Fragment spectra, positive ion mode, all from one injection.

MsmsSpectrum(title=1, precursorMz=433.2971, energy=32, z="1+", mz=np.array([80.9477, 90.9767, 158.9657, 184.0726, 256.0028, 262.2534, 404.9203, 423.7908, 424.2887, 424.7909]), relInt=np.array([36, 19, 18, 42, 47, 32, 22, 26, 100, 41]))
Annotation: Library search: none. No formula scored well. RT = 19.5 min

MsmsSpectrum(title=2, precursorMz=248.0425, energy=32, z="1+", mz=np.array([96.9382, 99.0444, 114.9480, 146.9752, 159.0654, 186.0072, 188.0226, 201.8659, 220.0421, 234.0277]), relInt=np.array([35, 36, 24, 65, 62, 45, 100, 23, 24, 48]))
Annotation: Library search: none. No formula scored well. Mass differences fit C2H4O2 to 188.0226. Low-mass fragments fit 159.0654 C7H11O4+, 99.0444 C5H7O2+. The spectrum may be mixed. RT = 19.5 min

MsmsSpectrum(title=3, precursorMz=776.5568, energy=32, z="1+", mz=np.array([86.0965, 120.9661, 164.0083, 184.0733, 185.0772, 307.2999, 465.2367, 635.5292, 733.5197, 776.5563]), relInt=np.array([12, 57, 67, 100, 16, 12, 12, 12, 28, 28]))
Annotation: Ion formula probably C43H80NNaO7P+. RT = 19.5 min.
Annotated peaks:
- 86.0965 C5H12N+
- 164.0083 C2H8NNaO4P+
- 307.2999 C21H39O+
- 465.2367 C23H39NaO6P+
- 776.5563 C43H80NNaO7P+ (precursor)

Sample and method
Species: Homo sapiens
MS platform: Thermo Q Exactive HF-X Orbitrap
Preparation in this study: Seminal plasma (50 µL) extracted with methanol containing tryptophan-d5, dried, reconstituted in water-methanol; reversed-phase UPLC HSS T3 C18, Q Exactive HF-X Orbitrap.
Run details: material: seminal plasma; birth outcome: Not-live birth; clinical group: normal semen quality; chromatography: Reversed phase; Acquity UPLC HSS T3 C18 (100 x 2.1mm, 1.8um); seminal quality: NSQ
Study: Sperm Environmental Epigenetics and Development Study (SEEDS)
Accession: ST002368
